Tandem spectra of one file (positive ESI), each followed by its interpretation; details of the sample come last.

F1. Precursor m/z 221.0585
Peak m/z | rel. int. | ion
221.0580 | 19.9 | precursor
219.0841 | 5.8 | 
219.0411 | 9.3 | 
193.9291 | 5.5 | 
193.1050 | 5.6 | 
187.0894 | 15.9 | 
186.0897 | 77.2 | 
185.0812 | 100.0 | C10H9N4+
169.0648 | 7.7 | 
159.0806 | 7.9 | 
151.1110 | 5.9 | 
149.0216 | 19.8 | 
143.0620 | 5.8 | 
135.0437 | 5.6 | 
134.0608 | 6.6 | 
120.0805 | 7.0 | 
118.9212 | 5.9 | 
109.0700 | 7.6 | 
108.0683 | 38.8 | 
107.0606 | 27.9 | C6H7N2+
100.9651 | 5.9 | 
97.9675 | 6.0 | 
Which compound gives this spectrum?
Ion C10H10ClN4+, likely [M+H]+ of C10H9ClN4; structure open. Elutes at 0.7 min.
Possible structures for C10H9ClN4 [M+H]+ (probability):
  4-N-(6-chloropyridazin-3-yl)benzene-1,4-diamine, Nc1ccc(Nc2ccc(Cl)nn2)cc1 22%
  not listed 78%

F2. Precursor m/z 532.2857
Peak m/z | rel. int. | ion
532.2835 | 38.4 | precursor
514.2773 | 11.7 | C25H36N7O5+
390.2113 | 41.0 | 
386.1777 | 9.6 | C14H24N7O6+
345.1924 | 11.7 | C18H25N4O3+
258.1229 | 9.6 | C14H16N3O2+
216.1335 | 12.2 | C9H18N3O3+
215.0775 | 9.4 | C7H11N4O4+
205.1445 | 9.7 | 
204.1333 | 47.4 | C8H18N3O3+
187.0795 | 16.5 | 
186.1234 | 25.9 | C8H16N3O2+
173.1234 | 10.0 | 
170.0581 | 10.9 | 
160.0928 | 9.5 | 
159.0912 | 100.0 | C10H11N2+
147.1094 | 11.5 | 
143.0840 | 12.0 | C11H11+
132.0808 | 10.7 | C9H10N+
130.0847 | 15.9 | 
130.0633 | 19.2 | 
129.1042 | 9.2 | 
Identity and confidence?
Tentative composition C25H38N7O6+. Elutes at 0.7 min.
Possible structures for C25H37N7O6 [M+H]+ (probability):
  CC(N)C(=O)NC(C)C(=O)NC(Cc1c[nH]c2ccccc12)C(=O)NCC(=O)NC(CCCCN)C(=O)O 16%
  not listed 84%

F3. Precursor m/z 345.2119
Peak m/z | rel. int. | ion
248.1607 | 32.1 | C10H22N3O4+
237.1190 | 17.0 | C7H17N4O5+
230.1072 | 15.2 | 
228.1357 | 16.6 | 
211.1094 | 17.2 | 
201.1265 | 14.7 | 
194.0810 | 16.4 | 
187.1427 | 100.0 | C9H19N2O2+
187.1069 | 11.5 | C8H15N2O3+
185.1627 | 13.2 | 
171.0802 | 13.5 | C12H11O+
169.0918 | 12.7 | 
167.1144 | 18.0 | C4H15N4O3+
157.1021 | 11.9 | C12H13+
155.1103 | 12.8 | 
152.0556 | 11.9 | C4H10NO5+
147.1113 | 36.8 | C6H15N2O2+
140.0721 | 11.9 | 
136.0656 | 12.0 | 
130.0828 | 22.5 | 
129.1003 | 52.8 | 
112.0781 | 13.2 | 
Which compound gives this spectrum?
Tentative composition C15H29N4O5+. The call may need more than this one scan. Elutes at 0.8 min.

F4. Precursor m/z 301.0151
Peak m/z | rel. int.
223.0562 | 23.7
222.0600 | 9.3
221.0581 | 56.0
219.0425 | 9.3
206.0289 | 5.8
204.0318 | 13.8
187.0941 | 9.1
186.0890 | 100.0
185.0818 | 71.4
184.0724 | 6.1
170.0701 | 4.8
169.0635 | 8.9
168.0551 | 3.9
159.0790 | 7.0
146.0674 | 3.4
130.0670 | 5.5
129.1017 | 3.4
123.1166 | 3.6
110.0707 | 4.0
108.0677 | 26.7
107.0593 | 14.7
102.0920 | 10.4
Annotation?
Neutral losses: SO3 to 221.0581. Tentative formulas, best first: C10H10ClN4O3S+ (score 0.12, explains 64%). Elutes at 0.8 min.

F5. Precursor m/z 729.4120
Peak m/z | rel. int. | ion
729.4125 | 100.0 | precursor
711.4200 | 5.1 | 
518.2645 | 4.9 | 
517.2598 | 33.8 | 
499.2514 | 6.1 | 
431.2296 | 20.6 | 
430.2285 | 59.4 | 
412.2166 | 8.6 | 
371.1540 | 12.8 | 
333.1767 | 10.9 | 
302.1326 | 6.3 | 
300.1931 | 5.8 | 
284.1216 | 19.3 | 
262.1392 | 19.4 | 
256.1273 | 7.1 | 
213.1604 | 17.3 | C11H21N2O2+
185.1655 | 7.7 | C10H21N2O+
185.0914 | 7.5 | C8H13N2O3+
169.0950 | 5.6 | 
157.0984 | 5.6 | 
141.1022 | 5.2 | C7H13N2O+
129.1022 | 6.1 | 
Identity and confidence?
Ion C32H57N8O11+, likely [M+H]+ of C32H56N8O11; structure open. Elutes at 0.9 min.
Possible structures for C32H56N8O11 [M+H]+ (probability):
  CC(C)CC(NC(=O)C(N)C(C)C)C(=O)NC(CO)C(=O)N1CCCC1C(=O)NC(C)C(=O)NC(CC(=O)O)C(=O)NC(CCCCN)C(=O)O 30%
  CCC(C)C(NC(=O)C(N)C(C)C)C(=O)NC(CO)C(=O)N1CCCC1C(=O)NC(C)C(=O)NC(CC(=O)O)C(=O)NC(CCCCN)C(=O)O (in silico) 3%
  not listed 67%

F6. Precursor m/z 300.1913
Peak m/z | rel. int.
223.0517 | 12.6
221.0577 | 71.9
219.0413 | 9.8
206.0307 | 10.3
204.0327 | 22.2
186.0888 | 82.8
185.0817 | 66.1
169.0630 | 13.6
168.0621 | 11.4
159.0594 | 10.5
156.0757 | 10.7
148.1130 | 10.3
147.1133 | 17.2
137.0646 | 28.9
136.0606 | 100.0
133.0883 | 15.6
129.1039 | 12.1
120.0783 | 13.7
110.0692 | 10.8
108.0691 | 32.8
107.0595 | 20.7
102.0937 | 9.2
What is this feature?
By mass alone: 148.1130 C10H14N+. Elutes at 0.9 min.

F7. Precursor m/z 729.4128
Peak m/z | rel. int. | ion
729.4124 | 100.0 | precursor
711.4003 | 4.6 | C32H55N8O10+
630.3372 | 4.1 | C28H48N5O11+
518.2608 | 10.3 | C24H40NO11+
517.2624 | 29.9 | 
499.2469 | 9.1 | 
431.2324 | 16.1 | 
430.2278 | 67.7 | 
412.2192 | 6.4 | 
372.1548 | 6.4 | 
371.1539 | 12.5 | 
333.1765 | 11.6 | 
300.1917 | 7.0 | 
284.1228 | 22.4 | 
262.1386 | 27.6 | 
214.1596 | 4.0 | 
213.1590 | 11.0 | C11H21N2O2+
185.1631 | 13.9 | 
185.0920 | 8.1 | C8H13N2O3+
157.0949 | 9.0 | 
147.1117 | 7.0 | C6H15N2O2+
141.1017 | 5.0 | C7H13N2O+
Identity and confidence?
Ion C32H57N8O11+, likely [M+H]+ of C32H56N8O11; structure open. Elutes at 0.9 min.
Possible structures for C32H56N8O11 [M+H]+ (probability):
  CC(C)CC(NC(=O)C(N)C(C)C)C(=O)NC(CO)C(=O)N1CCCC1C(=O)NC(C)C(=O)NC(CC(=O)O)C(=O)NC(CCCCN)C(=O)O 30%
  CCC(C)C(NC(=O)C(N)C(C)C)C(=O)NC(CO)C(=O)N1CCCC1C(=O)NC(C)C(=O)NC(CC(=O)O)C(=O)NC(CCCCN)C(=O)O (in silico) 3%
  not listed 67%

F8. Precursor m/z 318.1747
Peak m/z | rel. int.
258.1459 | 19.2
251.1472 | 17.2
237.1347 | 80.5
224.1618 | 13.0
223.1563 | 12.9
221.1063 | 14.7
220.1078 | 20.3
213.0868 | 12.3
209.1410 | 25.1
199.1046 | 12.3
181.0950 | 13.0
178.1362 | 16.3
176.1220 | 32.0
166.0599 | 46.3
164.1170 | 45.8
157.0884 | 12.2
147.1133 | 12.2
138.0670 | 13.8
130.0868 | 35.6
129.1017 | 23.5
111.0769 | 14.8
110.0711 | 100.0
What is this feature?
Unassigned. Elutes at 1.4 min.

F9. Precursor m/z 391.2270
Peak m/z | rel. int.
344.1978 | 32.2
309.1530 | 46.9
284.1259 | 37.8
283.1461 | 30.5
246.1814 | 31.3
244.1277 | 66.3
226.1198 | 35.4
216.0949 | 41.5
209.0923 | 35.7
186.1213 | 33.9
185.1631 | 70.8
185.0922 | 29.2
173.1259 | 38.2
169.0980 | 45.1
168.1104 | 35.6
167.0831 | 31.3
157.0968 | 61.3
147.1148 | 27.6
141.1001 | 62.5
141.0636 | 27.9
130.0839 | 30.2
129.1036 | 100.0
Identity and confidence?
Not annotated. Elutes at 2.0 min.

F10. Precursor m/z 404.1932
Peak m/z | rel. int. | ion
361.0840 | 9.1 | 
262.1184 | 11.4 | C13H16N3O3+
258.1324 | 11.6 | 
245.0899 | 61.5 | 
241.1286 | 8.2 | C10H17N4O3+
230.1258 | 11.4 | 
226.1157 | 9.4 | C5H16N5O5+
187.0895 | 13.4 | 
175.0721 | 9.0 | C6H11N2O4+
171.0625 | 13.4 | 
170.0573 | 11.3 | 
169.0748 | 8.4 | C11H9N2+
160.0996 | 13.2 | 
159.0912 | 100.0 | C10H11N2+
144.0793 | 36.4 | C10H10N+
142.0677 | 11.1 | 
136.9654 | 8.4 | 
136.0549 | 8.3 | 
132.0800 | 26.5 | C9H10N+
120.0765 | 10.7 | 
115.0843 | 9.0 | 
110.0684 | 18.9 | 
Best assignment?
Tentative composition C19H26N5O5+. Elutes at 2.1 min.

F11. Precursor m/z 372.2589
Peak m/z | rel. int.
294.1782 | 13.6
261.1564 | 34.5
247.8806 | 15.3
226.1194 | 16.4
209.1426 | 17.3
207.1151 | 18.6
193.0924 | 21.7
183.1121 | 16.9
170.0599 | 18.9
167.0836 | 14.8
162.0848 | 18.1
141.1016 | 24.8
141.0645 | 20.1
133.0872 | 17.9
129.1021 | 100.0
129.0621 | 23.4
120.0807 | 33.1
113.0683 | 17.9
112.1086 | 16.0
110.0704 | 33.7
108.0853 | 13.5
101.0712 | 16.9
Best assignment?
By mass alone: 101.0712 C4H9N2O+. Elutes at 2.5 min.

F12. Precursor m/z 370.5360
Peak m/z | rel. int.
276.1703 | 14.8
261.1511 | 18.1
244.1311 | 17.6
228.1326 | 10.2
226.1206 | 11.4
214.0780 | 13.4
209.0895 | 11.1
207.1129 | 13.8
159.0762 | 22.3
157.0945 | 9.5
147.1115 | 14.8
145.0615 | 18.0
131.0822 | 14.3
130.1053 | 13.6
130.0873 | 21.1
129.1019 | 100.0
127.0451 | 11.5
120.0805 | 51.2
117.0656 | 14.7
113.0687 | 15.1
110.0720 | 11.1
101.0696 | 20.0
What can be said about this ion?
By mass alone: 147.1115 C6H15N2O2+, 130.0873 C6H12NO2+, 101.0696 C4H9N2O+. Elutes at 2.5 min.

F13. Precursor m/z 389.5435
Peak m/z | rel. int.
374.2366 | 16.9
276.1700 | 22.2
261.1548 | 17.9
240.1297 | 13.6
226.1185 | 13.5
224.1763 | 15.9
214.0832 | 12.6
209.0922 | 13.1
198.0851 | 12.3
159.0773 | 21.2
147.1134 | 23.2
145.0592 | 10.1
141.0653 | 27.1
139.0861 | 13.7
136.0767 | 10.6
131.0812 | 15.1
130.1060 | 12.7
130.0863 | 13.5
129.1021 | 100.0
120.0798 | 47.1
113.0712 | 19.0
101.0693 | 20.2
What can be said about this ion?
By mass alone: 145.0592 C5H9N2O3+, 136.0767 C8H10NO+, 113.0712 C5H9N2O+. Elutes at 2.6 min.

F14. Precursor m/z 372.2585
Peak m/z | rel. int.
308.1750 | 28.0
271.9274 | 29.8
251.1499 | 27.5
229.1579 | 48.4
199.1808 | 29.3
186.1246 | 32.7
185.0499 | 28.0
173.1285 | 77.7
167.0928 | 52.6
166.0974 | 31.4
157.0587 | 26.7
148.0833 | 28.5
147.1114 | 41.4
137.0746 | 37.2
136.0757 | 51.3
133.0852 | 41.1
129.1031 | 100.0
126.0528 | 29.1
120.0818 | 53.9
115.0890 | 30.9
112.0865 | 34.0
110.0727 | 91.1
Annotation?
By mass alone: 147.1114 C6H15N2O2+. Elutes at 2.6 min.

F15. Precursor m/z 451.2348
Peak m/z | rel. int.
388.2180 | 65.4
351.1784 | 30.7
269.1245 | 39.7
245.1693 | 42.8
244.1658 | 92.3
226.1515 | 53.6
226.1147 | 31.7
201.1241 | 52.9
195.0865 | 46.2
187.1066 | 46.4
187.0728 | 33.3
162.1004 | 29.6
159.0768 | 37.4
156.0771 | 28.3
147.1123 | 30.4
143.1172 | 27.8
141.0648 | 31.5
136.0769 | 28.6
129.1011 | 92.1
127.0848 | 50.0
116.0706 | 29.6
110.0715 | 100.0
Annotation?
By mass alone: 116.0706 C5H10NO2+. Elutes at 2.7 min.

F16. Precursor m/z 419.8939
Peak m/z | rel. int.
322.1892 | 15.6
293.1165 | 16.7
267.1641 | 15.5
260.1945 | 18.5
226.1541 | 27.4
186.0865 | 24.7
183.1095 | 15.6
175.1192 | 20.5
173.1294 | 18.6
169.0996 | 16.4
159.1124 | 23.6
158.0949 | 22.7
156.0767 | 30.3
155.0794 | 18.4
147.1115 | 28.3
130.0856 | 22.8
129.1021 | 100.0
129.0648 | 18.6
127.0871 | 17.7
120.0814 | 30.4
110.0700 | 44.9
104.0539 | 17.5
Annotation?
By mass alone: 147.1115 C6H15N2O2+. Elutes at 2.8 min.

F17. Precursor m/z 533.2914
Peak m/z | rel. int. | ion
398.2427 | 31.9 | 
331.1608 | 47.9 | C13H23N4O6+
313.1486 | 61.6 | 
290.1698 | 31.5 | C12H24N3O5+
264.1370 | 28.4 | C18H18NO+
244.1294 | 64.3 | C10H18N3O4+
226.1173 | 58.8 | C10H16N3O3+
216.1353 | 37.6 | 
213.1210 | 23.1 | 
203.1356 | 41.2 | 
201.1218 | 90.7 | 
199.1042 | 24.0 | C4H15N4O5+
188.1383 | 31.9 | C8H18N3O2+
187.1087 | 40.4 | C8H15N2O3+
173.1282 | 100.0 | C8H17N2O2+
169.0969 | 27.9 | C8H13N2O2+
163.0706 | 22.8 | C5H11N2O4+
145.0901 | 22.8 | 
145.0600 | 50.2 | C5H9N2O3+
136.0752 | 29.8 | C8H10NO+
129.1001 | 91.0 | 
110.0675 | 23.8 | 
Which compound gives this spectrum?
Ion C22H41N6O9+, likely [M+H]+ of C22H40N6O9; structure open. Elutes at 2.8 min.

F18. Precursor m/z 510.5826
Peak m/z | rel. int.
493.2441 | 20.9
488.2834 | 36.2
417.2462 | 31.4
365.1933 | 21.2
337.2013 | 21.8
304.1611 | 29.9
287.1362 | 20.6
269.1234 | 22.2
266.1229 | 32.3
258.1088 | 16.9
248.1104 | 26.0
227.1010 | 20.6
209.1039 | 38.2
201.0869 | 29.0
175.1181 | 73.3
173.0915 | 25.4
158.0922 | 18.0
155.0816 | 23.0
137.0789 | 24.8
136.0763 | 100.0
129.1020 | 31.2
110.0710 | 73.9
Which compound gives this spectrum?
By mass alone: 136.0763 C8H10NO+. Possible markers: 136.0763 (tyrosine immonium). Elutes at 3.0 min.

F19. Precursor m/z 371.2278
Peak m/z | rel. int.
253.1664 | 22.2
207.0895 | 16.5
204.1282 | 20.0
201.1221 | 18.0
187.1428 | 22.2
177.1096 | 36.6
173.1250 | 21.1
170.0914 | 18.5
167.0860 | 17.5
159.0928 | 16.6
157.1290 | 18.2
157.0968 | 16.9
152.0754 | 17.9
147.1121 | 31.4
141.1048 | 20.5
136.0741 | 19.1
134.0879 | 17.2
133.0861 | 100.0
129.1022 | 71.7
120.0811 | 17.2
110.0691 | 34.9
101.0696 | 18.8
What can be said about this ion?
By mass alone: 147.1121 C6H15N2O2+, 101.0696 C4H9N2O+. Elutes at 3.0 min.

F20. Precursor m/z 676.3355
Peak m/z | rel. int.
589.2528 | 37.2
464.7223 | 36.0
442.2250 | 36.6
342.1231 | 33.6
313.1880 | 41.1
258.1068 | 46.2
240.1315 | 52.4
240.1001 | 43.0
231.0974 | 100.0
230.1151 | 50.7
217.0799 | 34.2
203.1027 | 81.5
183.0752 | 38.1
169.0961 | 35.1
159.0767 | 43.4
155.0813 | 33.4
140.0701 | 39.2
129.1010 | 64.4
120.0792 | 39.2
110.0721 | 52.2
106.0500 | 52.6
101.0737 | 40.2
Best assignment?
By mass alone: 106.0500 C3H8NO3+. Elutes at 3.1 min.

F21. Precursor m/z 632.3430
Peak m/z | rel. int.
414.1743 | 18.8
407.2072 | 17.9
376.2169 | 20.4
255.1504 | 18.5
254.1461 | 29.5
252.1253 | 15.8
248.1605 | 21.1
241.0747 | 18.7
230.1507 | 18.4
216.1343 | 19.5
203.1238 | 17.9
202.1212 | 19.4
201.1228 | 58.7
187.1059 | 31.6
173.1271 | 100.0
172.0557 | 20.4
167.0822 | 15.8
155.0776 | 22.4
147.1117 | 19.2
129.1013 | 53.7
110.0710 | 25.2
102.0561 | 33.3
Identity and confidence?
By mass alone: 147.1117 C6H15N2O2+, 102.0561 C4H8NO2+. Elutes at 3.1 min.

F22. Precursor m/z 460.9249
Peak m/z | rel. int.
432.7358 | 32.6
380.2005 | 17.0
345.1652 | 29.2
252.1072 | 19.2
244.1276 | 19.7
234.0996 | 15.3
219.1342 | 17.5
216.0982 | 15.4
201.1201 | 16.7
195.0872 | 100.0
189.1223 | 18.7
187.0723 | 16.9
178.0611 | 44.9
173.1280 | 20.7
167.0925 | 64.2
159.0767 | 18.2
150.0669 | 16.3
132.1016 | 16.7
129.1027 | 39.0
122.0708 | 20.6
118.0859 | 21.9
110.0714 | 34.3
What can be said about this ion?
By mass alone: 118.0859 C5H12NO2+. Elutes at 3.1 min.

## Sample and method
Species: Homo sapiens
Mass spectrometer: maXis
Method: aqueous extract, maXis
Material: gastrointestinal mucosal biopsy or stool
Study: Human dataset
Tags: Human, Gastrointestinal tract
